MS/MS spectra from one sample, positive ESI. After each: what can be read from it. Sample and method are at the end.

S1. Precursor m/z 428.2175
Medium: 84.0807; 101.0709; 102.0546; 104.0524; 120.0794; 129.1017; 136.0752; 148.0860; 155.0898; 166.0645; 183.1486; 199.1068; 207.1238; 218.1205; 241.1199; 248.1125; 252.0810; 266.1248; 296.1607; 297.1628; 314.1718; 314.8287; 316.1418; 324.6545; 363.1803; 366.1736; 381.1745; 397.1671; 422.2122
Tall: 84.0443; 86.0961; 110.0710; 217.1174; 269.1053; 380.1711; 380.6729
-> Low-mass fragments fit 102.0546 C4H8NO2+, 101.0709 C4H9N2O+, 86.0961 C5H12N+, 84.0807 C5H10N+, 84.0443 C4H6NO+. Often a marker: 86.0961 (leucine or isoleucine immonium), 84.0443 (glutamate or glutamine fragment); isomers are possible. Formula candidates: C23H30N3O5+, score 0.25. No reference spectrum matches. Retention time: 134 s.

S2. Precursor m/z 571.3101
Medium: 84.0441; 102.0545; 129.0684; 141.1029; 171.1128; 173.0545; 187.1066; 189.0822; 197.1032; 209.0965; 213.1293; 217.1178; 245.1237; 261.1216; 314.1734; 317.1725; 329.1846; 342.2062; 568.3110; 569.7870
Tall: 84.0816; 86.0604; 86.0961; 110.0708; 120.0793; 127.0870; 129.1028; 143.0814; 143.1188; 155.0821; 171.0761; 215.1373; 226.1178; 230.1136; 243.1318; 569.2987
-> Ion C25H43N6O9+, likely [M+H]+ of C25H42N6O9; structure open. Estimated probability 0.83. Retention time: 135 s.
Assigned peaks: 84.0441 C4H6NO+ | 84.0816 C5H10N+ | 86.0604 C4H8NO+ | 86.0961 C5H12N+ | 102.0545 C4H8NO2+ | 110.0708 C5H8N3+ | 127.0870 C6H11N2O+ | 129.1028 C6H13N2O+ | 141.1029 C7H13N2O+ | 143.0814 C6H11N2O2+ | 143.1188 C7H15N2O+ | 155.0821 C7H11N2O2+ | 171.0761 C7H11N2O3+ | 171.1128 C8H15N2O2+ | 209.0965 C15H13O+ | 217.1178 C9H17N2O4+ | 226.1178 C10H16N3O3+ | 230.1136 C9H16N3O4+ | 245.1237 C9H17N4O4+ | 342.2062 C21H28NO3+

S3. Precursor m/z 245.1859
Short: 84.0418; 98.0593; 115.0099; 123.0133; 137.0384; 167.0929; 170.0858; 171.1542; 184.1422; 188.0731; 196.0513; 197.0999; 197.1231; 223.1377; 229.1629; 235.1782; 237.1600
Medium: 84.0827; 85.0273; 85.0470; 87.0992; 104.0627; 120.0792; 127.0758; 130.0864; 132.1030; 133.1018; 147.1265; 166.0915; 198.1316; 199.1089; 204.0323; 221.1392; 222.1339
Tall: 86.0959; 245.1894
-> Ion C12H25N2O3+, likely [M+H]+ of C12H24N2O3; structure open. Estimated probability 0.79. Retention time: 135 s.
Assigned peaks: 85.0273 C4H5O2+ | 86.0959 C5H12N+ | 127.0758 C7H11O2+ | 130.0864 C6H12NO2+ | 132.1030 C6H14NO2+ | 133.1018 C10H13+

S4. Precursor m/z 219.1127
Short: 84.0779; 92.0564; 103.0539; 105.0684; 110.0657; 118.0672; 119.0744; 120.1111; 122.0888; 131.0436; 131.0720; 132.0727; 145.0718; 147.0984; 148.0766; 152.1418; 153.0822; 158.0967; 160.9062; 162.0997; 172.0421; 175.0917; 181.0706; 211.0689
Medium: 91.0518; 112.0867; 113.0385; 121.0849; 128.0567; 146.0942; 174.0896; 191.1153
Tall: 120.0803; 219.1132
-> Ion C12H15N2O2+, likely [M+H]+ of C12H14N2O2; structure open. Likely class: Carboxylic acids and derivatives. A better scan would help confirm this. Estimated probability 0.92. Retention time: 137 s.
Candidates for C12H14N2O2 [M+H]+, with the chance of each: Cyclo(L-Phe-Ala), CC1NC(=O)C(Cc2ccccc2)NC1=O, p=0.47 | other, p=0.53
Assigned peaks: 103.0539 C8H7+ | 113.0385 C9H5+ | 120.0803 C8H10N+ loss of C4H5NO2 | 219.1132 C12H15N2O2+ (precursor)

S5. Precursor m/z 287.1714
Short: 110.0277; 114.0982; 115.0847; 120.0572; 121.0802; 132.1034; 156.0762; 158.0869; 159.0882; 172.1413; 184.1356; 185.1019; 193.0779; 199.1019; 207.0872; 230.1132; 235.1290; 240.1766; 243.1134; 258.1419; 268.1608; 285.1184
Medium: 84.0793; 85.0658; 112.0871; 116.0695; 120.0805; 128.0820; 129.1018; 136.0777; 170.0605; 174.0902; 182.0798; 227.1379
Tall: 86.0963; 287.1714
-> Ion C12H23N4O4+, likely [M+H]+ of C12H22N4O4; structure open. A better scan would help confirm this. Estimated probability 0.74. Retention time: 137 s.
Assigned peaks: 85.0658 C5H9O+ | 86.0963 C5H12N+ | 112.0871 C5H10N3+ | 120.0572 C8H8O+• | 120.0805 C8H10N+ | 128.0820 C5H10N3O+ | 129.1018 C6H13N2O+ | 156.0762 C6H10N3O2+ | 159.0882 C5H11N4O2+ | 185.1019 C7H13N4O2+ | 207.0872 C9H11N4O2+ loss of C3H12O2 | 227.1379 C11H19N2O3+ loss of CH4N2O | 230.1132 C9H16N3O4+ loss of C3H7N | 287.1714 C12H23N4O4+ (precursor)

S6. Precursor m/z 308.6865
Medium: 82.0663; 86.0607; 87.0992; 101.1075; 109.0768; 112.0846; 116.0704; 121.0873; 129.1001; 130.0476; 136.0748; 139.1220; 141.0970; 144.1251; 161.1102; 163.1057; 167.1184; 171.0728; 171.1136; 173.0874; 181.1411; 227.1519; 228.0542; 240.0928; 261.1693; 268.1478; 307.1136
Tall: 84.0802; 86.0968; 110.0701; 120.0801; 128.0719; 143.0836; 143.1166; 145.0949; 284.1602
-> Low-mass fragments fit 101.1075 C5H13N2+, 86.0968 C5H12N+, 86.0607 C4H8NO+, 84.0802 C5H10N+, 82.0663 C5H8N+. Often a marker: 86.0968 (leucine or isoleucine immonium), 84.0802 (lysine or pipecolate immonium); isomers are possible. No formula scored well. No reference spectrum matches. Retention time: 137 s.

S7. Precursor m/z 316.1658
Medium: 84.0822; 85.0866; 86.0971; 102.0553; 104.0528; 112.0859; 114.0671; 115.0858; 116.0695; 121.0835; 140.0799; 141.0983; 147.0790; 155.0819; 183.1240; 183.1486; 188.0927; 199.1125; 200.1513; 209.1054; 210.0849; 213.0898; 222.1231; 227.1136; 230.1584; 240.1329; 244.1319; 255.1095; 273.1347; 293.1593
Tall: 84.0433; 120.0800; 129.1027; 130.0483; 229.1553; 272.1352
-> Low-mass fragments fit 116.0695 C5H10NO2+, 115.0858 C5H11N2O+, 102.0553 C4H8NO2+, 86.0971 C5H12N+. Often a marker: 86.0971 (leucine or isoleucine immonium); isomers are possible. No formula scored well. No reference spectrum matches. Retention time: 139 s.

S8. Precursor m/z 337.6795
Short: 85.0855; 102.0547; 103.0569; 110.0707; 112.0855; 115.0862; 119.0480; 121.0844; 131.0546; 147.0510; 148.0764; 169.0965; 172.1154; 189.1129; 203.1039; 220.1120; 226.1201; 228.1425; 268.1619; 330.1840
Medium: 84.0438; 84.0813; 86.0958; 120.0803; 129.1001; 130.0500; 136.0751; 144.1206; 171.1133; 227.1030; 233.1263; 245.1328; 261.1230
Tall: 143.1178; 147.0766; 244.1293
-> Low-mass fragments fit 130.0500 C5H8NO3+, 120.0803 C8H10N+, 86.0958 C5H12N+, 84.0813 C5H10N+. No formula scored well. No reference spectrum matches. Retention time: 139 s.

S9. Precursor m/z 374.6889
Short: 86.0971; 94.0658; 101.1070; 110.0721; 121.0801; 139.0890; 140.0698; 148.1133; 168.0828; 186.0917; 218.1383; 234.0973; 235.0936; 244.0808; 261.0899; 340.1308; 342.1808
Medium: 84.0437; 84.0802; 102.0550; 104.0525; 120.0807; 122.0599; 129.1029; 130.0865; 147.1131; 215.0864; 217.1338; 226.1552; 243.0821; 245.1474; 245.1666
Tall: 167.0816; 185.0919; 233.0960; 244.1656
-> Low-mass fragments fit 129.1029 C6H13N2O+, 120.0807 C8H10N+, 102.0550 C4H8NO2+, 84.0802 C5H10N+. No formula scored well. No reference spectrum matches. Retention time: 144 s.

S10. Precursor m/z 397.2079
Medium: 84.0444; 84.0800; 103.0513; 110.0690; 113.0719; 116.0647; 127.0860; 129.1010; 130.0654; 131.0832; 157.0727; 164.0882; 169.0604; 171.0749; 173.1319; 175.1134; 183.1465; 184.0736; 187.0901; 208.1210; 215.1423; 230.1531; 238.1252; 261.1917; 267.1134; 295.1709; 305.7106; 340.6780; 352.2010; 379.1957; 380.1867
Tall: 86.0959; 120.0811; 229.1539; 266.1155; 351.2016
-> Ion C18H29N4O6+, likely [M+H]+ of C18H28N4O6; structure open. Estimated probability 0.84. Retention time: 144 s.
Candidates, with the chance of each: CCC(C)C(NC(=O)C1CCCN1C(=O)CNC(=O)C1CCC(=O)N1)C(=O)O as [M+H]+ (in silico), p=0.07 | CCC(C)C(NC(=O)C1CCCN1C(=O)CNC(=O)C(N)CCC(=O)O)C(=O)O as [M+H-H2O]+ (in silico), p=0.04 | CC(C)CC(NC(=O)C1CCCN1C(=O)CNC(=O)C1CCC(=O)N1)C(=O)O as [M+H]+ (in silico), p=0.04 | other, p=0.85
Assigned peaks: 84.0444 C4H6NO+ | 84.0800 C5H10N+ | 86.0959 C5H12N+ | 103.0513 C3H7N2O2+ | 113.0719 C5H9N2O+ | 120.0811 C8H10N+ | 127.0860 C6H11N2O+ | 129.1010 C6H13N2O+ | 130.0654 C9H8N+ | 157.0727 C5H9N4O2+ | 169.0604 C7H9N2O3+ | 173.1319 C13H17+ | 215.1423 C15H19O+ | 229.1539 C11H21N2O3+ | 230.1531 C15H20NO+ | 261.1917 C11H25N4O3+ | 267.1134 C16H15N2O2+ | 351.2016 C17H27N4O4+ loss of CH2O2 | 379.1957 C18H27N4O5+ loss of H2O

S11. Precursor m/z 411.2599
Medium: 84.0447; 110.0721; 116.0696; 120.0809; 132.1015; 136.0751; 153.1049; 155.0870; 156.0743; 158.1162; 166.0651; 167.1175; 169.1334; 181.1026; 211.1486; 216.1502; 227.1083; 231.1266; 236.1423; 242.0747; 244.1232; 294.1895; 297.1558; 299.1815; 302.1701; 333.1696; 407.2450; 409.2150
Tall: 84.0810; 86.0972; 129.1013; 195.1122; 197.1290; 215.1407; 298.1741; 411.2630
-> Best ion formula, uncertain: C20H35N4O5+. Estimated probability 0.61. Retention time: 146 s.
Assigned peaks: 84.0447 C4H6NO+ | 84.0810 C5H10N+ | 86.0972 C5H12N+ | 110.0721 C5H8N3+ | 120.0809 C8H10N+ | 129.1013 C6H13N2O+ | 132.1015 C6H14NO2+ | 136.0751 C8H10NO+ | 166.0651 C12H8N+ | 167.1175 C9H15N2O+ | 169.1334 C9H17N2O+ | 195.1122 C10H15N2O2+ | 197.1290 C10H17N2O2+ | 211.1486 C16H19+ | 215.1407 C10H19N2O3+ | 216.1502 C13H18N3+ | 236.1423 C17H18N+ | 297.1558 C13H21N4O4+ | 298.1741 C14H24N3O4+ | 302.1701 C13H24N3O5+ | 411.2630 C20H35N4O5+ (precursor)

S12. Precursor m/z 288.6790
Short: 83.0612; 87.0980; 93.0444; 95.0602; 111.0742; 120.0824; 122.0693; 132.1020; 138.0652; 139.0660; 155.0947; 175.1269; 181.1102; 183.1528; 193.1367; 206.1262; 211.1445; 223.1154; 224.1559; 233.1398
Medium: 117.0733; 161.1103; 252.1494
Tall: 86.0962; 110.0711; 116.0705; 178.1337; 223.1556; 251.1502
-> Low-mass fragments fit 86.0962 C5H12N+. Often a marker: 86.0962 (leucine or isoleucine immonium); isomers are possible. No formula scored well. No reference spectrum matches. Retention time: 148 s.

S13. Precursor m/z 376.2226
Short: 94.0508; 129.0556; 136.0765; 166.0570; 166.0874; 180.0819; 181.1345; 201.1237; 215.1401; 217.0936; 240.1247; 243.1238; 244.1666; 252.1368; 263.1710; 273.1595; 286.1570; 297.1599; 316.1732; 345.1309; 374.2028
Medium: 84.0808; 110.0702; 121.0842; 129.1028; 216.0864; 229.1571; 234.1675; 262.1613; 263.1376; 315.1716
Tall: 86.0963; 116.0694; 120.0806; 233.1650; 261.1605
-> Tentatively Leu-Phe-Pro, CC(C)CC(N)C(=O)NC(Cc1ccccc1)C(=O)N1CCCC1C(=O)O or a related isomer (C20H29N3O4, [M+H]+). Estimated probability 0.52. Retention time: 149 s.
Candidates for C20H29N3O4 [M+H]+, with the chance of each: Leu-Phe-Pro, CC(C)CC(N)C(=O)NC(Cc1ccccc1)C(=O)N1CCCC1C(=O)O, p=0.25 | Ile-Phe-Pro, CCC(C)C(N)C(=O)NC(Cc1ccccc1)C(=O)N1CCCC1C(=O)O, p=0.09 | Phe-Leu-Pro, CC(C)CC(NC(=O)C(N)Cc1ccccc1)C(=O)N1CCCC1C(=O)O, p=0.04 | Phe-Ile-Pro, CCC(C)C(NC(=O)C(N)Cc1ccccc1)C(=O)N1CCCC1C(=O)O, p=0.04 | other, p=0.58
Assigned peaks: 84.0808 C5H10N+ | 86.0963 C5H12N+ | 110.0702 C5H8N3+ | 116.0694 C5H10NO2+ | 120.0806 C8H10N+ | 129.1028 C6H13N2O+ | 136.0765 C8H10NO+ | 233.1650 C14H21N2O+ | 244.1666 C11H22N3O3+ | 261.1605 C15H21N2O2+ | 263.1376 C14H19N2O3+ | 315.1716 C18H23N2O3+ loss of C2H7NO

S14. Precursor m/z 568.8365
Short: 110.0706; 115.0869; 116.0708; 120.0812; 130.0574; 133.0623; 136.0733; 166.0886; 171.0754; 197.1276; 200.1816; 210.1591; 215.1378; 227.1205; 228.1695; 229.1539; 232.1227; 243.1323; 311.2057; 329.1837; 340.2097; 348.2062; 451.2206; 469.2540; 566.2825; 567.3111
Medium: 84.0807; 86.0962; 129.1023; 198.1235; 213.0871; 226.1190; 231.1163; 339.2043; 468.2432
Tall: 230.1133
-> Low-mass fragments fit 86.0962 C5H12N+, 84.0807 C5H10N+. No formula scored well. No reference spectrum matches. Retention time: 152 s.

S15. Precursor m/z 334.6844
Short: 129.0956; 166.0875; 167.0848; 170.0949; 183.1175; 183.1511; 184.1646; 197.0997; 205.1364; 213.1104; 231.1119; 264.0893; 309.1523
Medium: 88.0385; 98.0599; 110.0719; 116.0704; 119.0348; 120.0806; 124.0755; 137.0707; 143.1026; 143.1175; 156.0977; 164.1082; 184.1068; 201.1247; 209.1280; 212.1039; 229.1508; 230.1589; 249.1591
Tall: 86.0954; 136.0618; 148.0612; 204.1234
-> Low-mass fragments fit 120.0806 C8H10N+, 116.0704 C5H10NO2+, 88.0385 C3H6NO2+, 86.0954 C5H12N+. Often a marker: 86.0954 (leucine or isoleucine immonium); isomers are possible. No formula scored well. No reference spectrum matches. Retention time: 153 s.

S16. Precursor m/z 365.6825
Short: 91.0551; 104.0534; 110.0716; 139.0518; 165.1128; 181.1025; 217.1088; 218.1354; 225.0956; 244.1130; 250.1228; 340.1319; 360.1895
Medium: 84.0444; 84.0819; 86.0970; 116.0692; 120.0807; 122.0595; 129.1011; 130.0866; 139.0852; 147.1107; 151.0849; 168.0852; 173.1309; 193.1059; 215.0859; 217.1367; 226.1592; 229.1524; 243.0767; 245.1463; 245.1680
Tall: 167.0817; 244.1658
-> Low-mass fragments fit 120.0807 C8H10N+, 86.0970 C5H12N+, 84.0819 C5H10N+, 84.0444 C4H6NO+. Often a marker: 120.0807 (phenylalanine immonium); isomers are possible. No formula scored well. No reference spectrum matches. Retention time: 154 s.

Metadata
Species named by the depositors: Homo sapiens
Instrument: maXis
Preparation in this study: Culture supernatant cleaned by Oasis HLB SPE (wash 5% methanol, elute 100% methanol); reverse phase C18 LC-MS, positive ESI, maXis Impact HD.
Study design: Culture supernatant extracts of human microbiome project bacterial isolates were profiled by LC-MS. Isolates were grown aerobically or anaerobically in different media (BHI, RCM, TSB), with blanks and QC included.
Setting: anaerobic
Strain: Prevotella sp. F0108
Material: culture supernatant
Medium: reinforced clostridial medium
Extract: SPE, 100% methanol elution
Method: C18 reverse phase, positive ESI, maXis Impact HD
Study: HMP cultures full set
MassIVE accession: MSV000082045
